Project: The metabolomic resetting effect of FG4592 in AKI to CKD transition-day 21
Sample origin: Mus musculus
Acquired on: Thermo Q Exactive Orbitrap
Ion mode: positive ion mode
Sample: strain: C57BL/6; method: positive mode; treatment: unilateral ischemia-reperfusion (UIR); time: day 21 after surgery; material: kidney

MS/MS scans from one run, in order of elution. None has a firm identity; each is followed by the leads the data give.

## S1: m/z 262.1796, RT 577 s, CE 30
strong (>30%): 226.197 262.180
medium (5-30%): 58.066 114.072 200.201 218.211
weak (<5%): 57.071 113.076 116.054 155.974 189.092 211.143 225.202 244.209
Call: Ion formula C16H24NO2+; adduct and structure open. This scan alone may not settle the call.

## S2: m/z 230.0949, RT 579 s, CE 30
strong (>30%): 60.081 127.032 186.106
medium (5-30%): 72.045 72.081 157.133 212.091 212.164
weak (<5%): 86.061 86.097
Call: Losses from the precursor: CO2 to 186.106. Fragments with one fitting formula: 72.081 C4H10N+, 72.045 C3H6NO+.

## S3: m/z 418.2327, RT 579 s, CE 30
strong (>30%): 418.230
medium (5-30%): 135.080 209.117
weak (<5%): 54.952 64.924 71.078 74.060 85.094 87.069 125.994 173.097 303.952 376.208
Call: Formula candidates: C22H32N3O5+ (55% of fragment height). Fragments with one fitting formula: 135.080 C9H11O+, 74.060 C3H8NO+.

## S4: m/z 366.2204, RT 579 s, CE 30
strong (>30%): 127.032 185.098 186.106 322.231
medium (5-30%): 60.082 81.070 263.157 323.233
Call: Formula candidates: C19H32N3O2S+ (66% of fragment height). If right, neutral C19H31N3O2S, [M+H]+. Under C19H32N3O2S+: peaks explained: 322.231 C18H32N3S+, 263.157 C15H23N2S+, 186.106 C8H16N3S+, 127.032 C5H7N2S+, 81.070 C6H9+, 60.082 C3H10N+. Losses from the precursor: CO2 to 322.231.

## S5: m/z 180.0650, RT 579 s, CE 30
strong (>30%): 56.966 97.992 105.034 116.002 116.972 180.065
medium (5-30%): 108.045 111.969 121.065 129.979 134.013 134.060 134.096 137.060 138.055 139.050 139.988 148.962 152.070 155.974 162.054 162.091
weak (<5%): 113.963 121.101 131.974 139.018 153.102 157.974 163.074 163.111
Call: Tentative composition C9H10NO3+. Another ion of the same compound would help confirm this. Some main peaks are unassigned, so the spectrum may be mixed. The spectrum may be mixed.

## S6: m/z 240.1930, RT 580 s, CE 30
strong (>30%): 58.066 [C3H8N+] 154.042 176.959 240.194 [C12H27NNaO2+ precursor]
medium (5-30%): 57.071 [C4H9+] 69.070 [C5H9+] 72.081 [C4H10N+] 81.070 [C6H9+] 84.045 84.081 [C5H10N+] 89.060 107.049 109.102 [C8H13+] 123.117 [C9H15+] 140.143 [C9H18N+] 148.977 174.020 185.130 218.011 223.106
weak (<5%): 51.043 198.186 [C12H24NO+ (H3NaO lost)]
Call: Tentatively 2-[2-hydroxyethyl(octyl)amino]ethanol, CCCCCCCCN(CCO)CCO (C12H27NO2, [M+Na]+). Likely class: Organonitrogen compounds. Another ion of the same compound would help confirm this.

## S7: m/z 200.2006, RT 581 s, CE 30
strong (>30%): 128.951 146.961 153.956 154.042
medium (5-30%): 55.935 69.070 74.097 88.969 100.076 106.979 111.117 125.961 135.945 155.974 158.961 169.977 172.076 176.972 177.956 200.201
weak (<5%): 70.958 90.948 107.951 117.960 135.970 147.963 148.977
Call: C12H26NO+; most likely C12H25NO as [M+H]+. No structure assigned. Some main peaks are unassigned, so the spectrum may be mixed. The spectrum may be mixed.

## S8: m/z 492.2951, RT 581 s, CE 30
strong (>30%): 492.295 [C27H42NO7+ precursor]
medium (5-30%): 90.092 [C4H12NO+]
weak (<5%): 72.082 [C4H10N+] 118.050 [C4H8NO3+] 135.080 [C9H11O+] 157.112 172.986 191.106 209.118 [C12H17O3+] 386.351 429.978 433.080
Call: Tentative composition C27H42NO7+.
